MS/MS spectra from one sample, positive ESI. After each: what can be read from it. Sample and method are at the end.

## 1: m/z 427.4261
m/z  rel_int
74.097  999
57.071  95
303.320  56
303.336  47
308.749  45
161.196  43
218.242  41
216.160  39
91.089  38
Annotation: Small ions: 74.097 C4H12N+. Candidate ion formulas, none certain: C26H55N2O2+ (36% of fragment height). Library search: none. Elutes at 656 s.

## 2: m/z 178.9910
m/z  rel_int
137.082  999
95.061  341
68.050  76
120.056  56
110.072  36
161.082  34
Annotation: No confident formula. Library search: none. Elutes at 879 s.

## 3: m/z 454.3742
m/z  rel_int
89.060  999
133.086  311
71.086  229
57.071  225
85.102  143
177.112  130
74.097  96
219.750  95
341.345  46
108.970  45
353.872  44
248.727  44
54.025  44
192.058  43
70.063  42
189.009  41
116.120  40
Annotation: [M+NH4]+ of C23H48O7; a weak lead is CCCCCCCCCCCOCCOCCOCCOCCOCCOCCO or something close to it. Elutes at 614 s.
Assigned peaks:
177.112 C8H17O4+
133.086 C6H13O3+
89.060 C4H9O2+
85.102 C6H13+
71.086 C5H11+
57.071 C4H9+
Candidates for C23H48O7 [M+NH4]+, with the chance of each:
0.63 CCCCCCCCCCCOCCOCCOCCOCCOCCOCCO
0.37 not listed

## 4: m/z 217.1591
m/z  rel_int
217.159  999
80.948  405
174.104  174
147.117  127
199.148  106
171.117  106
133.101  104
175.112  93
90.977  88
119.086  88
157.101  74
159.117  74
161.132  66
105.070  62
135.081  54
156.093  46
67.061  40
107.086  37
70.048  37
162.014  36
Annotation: Ion formula C15H21O+; adduct and structure open. Elutes at 602 s.
Assigned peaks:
217.159 C15H21O+ (precursor)
199.148 C15H19+ (loss of H2O)
175.112 C12H15O+ (loss of C3H6)
174.104 C12H14O+•
171.117 C13H15+ (loss of C2H6O)
161.132 C12H17+ (loss of C3H4O)
159.117 C12H15+ (loss of C3H6O)
157.101 C12H13+ (loss of C3H8O)
156.093 C12H12+•
147.117 C11H15+ (loss of C4H6O)
135.081 C9H11O+ (loss of C6H10)
133.101 C10H13+ (loss of C5H8O)
119.086 C9H11+ (loss of C6H10O)
107.086 C8H11+
105.070 C8H9+

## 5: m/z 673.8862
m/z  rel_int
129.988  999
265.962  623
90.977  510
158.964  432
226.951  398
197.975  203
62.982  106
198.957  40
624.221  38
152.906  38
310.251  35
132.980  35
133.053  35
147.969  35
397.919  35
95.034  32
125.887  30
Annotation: Likely inorganic or metal-containing ion. Elutes at 718 s.

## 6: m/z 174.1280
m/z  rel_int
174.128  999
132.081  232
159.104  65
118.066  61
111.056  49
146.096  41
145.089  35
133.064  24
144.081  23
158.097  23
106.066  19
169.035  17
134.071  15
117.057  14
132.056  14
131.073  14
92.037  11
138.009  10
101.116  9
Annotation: Likely 2,2,4-Trimethyl-1,2-dihydroquinoline, CC1=CC(C)(C)Nc2ccccc21 (C12H15N, [M+H]+). Elutes at 676 s.
Assigned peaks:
174.128 C12H16N+ (precursor)
159.104 C11H13N+•
158.097 C11H12N+ (loss of CH4)
146.096 C10H12N+ (loss of C2H4)
145.089 C10H11N+•
144.081 C10H10N+ (loss of C2H6)
132.081 C9H10N+ (loss of C3H6)
118.066 C8H8N+ (loss of C4H8)
106.066 C7H8N+ (loss of C5H8)
Candidates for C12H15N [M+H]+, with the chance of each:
0.84 2,2,4-Trimethyl-1,2-dihydroquinoline, CC1=CC(C)(C)Nc2ccccc21
0.16 not listed

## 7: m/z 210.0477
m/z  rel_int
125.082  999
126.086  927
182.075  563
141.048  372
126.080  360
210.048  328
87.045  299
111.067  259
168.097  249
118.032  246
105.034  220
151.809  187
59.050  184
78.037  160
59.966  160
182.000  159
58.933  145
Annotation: Small ions: 87.045 C4H7O2+, 59.050 C3H7O+. No confident formula. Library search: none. Elutes at 906 s.

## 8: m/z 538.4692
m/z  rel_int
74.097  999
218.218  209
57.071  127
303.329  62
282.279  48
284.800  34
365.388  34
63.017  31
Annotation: Best ion formula, uncertain: C29H64NO7+. This scan alone may not settle the call. Elutes at 672 s.
Assigned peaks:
282.279 C18H36NO+
57.071 C4H9+

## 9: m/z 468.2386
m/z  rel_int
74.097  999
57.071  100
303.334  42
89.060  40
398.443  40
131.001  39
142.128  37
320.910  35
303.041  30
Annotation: Small ions: 74.097 C4H12N+. Candidate ion formulas, none certain: C27H34NO6+ (45% of fragment height). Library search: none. Elutes at 607 s.

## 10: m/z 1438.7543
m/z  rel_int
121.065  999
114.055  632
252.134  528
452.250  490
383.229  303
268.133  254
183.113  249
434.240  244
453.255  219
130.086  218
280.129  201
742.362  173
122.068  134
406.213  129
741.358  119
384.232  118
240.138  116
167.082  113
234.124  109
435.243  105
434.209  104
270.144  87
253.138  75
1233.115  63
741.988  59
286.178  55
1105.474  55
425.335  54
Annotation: Small ions: 167.082 C8H11N2O2+, 130.086 C6H12NO2+, 121.065 C8H9O+, 114.055 C5H8NO2+. No confident formula. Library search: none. Elutes at 575 s.

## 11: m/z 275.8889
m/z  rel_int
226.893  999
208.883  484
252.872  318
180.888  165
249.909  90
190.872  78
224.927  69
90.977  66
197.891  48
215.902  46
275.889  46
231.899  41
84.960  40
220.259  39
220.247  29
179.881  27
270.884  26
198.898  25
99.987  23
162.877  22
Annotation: Likely inorganic or metal-containing ion. Elutes at 840 s.

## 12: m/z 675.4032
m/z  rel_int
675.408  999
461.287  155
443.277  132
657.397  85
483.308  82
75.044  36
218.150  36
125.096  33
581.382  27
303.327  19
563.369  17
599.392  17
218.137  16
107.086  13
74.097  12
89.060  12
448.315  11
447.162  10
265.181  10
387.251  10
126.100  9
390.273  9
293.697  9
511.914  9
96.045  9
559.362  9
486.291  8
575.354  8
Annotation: Small ions: 125.096 C8H13O+, 107.086 C8H11+, 96.045 C5H6NO+, 89.060 C4H9O2+, 75.044 C3H7O2+, 74.097 C4H12N+. No confident formula. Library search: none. Elutes at 653 s.

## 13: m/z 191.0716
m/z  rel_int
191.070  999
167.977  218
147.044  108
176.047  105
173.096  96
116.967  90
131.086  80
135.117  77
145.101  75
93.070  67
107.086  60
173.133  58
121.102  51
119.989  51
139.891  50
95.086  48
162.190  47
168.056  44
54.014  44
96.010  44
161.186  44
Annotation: Small ions: 131.086 C10H11+, 93.070 C7H9+. No confident formula. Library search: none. Elutes at 579 s.

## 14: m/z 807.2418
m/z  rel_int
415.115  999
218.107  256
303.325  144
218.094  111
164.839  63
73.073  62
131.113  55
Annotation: Best ion formula, uncertain: C46H40NaO12+. Another ion of the same compound would help confirm this. Elutes at 605 s.
Assigned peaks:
415.115 C23H20NaO6+
218.094 C13H14O3+•

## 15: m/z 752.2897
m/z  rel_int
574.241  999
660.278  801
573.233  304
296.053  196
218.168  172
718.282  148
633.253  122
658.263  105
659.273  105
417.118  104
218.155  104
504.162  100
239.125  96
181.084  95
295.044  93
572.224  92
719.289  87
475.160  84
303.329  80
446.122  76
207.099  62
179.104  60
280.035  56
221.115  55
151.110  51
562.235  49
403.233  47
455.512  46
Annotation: C37H47NNaO14+; most likely C37H47NO14 as [M+Na]+. No structure assigned. Elutes at 585 s.
Assigned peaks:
660.278 C35H43NNaO10+ (loss of C2H4O4)
658.263 C35H41NNaO10+ (loss of C2H6O4)
574.241 C31H37NNaO8+
504.162 C26H27NNaO8+
475.160 C24H27O10+
446.122 C23H21NNaO7+
417.118 C21H21O9+
403.233 C20H35O8+
296.053 C14H11NNaO5+
295.044 C13H11O8+
239.125 C11H20NaO4+
221.115 C11H18NaO3+
218.168 C15H22O+•
218.155 C14H20NO+
207.099 C10H16NaO3+
181.084 C8H14NaO3+
179.104 C9H16NaO2+
151.110 C8H16NaO+

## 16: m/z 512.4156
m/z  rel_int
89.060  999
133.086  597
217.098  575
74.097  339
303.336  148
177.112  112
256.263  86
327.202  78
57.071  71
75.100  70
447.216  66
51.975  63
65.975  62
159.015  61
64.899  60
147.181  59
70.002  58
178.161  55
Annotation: Best ion formula, uncertain: C26H58NO8+. Elutes at 665 s.
Assigned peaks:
327.202 C14H31O8+
256.263 C16H34NO+
177.112 C8H17O4+
159.015 C2H7O8+
133.086 C6H13O3+
89.060 C4H9O2+
57.071 C4H9+

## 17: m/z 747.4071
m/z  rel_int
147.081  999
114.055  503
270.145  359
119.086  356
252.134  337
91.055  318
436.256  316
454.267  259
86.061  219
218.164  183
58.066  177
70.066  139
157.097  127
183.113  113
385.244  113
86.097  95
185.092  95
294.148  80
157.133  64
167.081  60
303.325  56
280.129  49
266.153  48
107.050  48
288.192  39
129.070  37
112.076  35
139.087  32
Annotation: C40H55N6O8+; most likely C40H54N6O8 as [M+H]+. No structure assigned. Elutes at 579 s.
Assigned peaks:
454.267 C21H36N5O6+
436.256 C21H34N5O5+
385.244 C18H33N4O5+
294.148 C19H20NO2+
280.129 C13H18N3O4+
270.145 C12H20N3O4+
252.134 C12H18N3O3+
185.092 C8H13N2O3+
183.113 C9H15N2O2+
167.081 C8H11N2O2+
157.133 C8H17N2O+
157.097 C7H13N2O2+
147.081 C10H11O+
119.086 C9H11+
114.055 C5H8NO2+
107.050 C7H7O+
91.055 C7H7+
86.097 C5H12N+
86.061 C4H8NO+
70.066 C4H8N+
58.066 C3H8N+

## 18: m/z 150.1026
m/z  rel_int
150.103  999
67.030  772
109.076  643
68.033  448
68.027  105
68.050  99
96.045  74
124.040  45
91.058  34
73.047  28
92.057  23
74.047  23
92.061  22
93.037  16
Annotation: Ion formula C8H12N3+; adduct and structure open. This scan alone may not settle the call. Elutes at 948 s.
Assigned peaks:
150.103 C8H12N3+ (precursor)
109.076 C6H9N2+ (loss of C2H3N)
68.050 C4H6N+ (loss of C4H6N2)
67.030 C3H3N2+ (loss of C5H9N)

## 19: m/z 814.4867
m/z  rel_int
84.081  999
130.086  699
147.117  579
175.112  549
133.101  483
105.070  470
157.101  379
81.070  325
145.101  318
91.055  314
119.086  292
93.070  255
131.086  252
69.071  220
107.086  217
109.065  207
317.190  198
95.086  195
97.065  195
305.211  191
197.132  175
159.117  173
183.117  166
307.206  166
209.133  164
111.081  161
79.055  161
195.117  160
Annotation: Small ions: 159.117 C12H15+, 157.101 C12H13+, 147.117 C11H15+, 145.101 C11H13+, 133.101 C10H13+, 131.086 C10H11+, 130.086 C6H12NO2+, 119.086 C9H11+, 111.081 C7H11O+, 109.065 C7H9O+, 107.086 C8H11+, 105.070 C8H9+, 97.065 C6H9O+, 95.086 C7H11+, 93.070 C7H9+, 91.055 C7H7+, 84.081 C5H10N+, 81.070 C6H9+, 79.055 C6H7+, 69.071 C5H9+. Possible markers: 91.055 (benzyl or tropylium), 84.081 (lysine or pipecolate immonium). No confident formula. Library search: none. Elutes at 618 s.

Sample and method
MS platform: Q Exactive HF
Study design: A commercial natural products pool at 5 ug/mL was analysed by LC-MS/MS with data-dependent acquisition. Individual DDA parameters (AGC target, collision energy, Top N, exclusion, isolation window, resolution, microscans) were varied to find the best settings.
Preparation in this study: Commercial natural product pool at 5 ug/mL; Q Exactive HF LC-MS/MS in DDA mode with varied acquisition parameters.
Method: DDA, MS2 resolution 30K
Dose: 5 ug/mL
Material: commercial natural products pool
Study: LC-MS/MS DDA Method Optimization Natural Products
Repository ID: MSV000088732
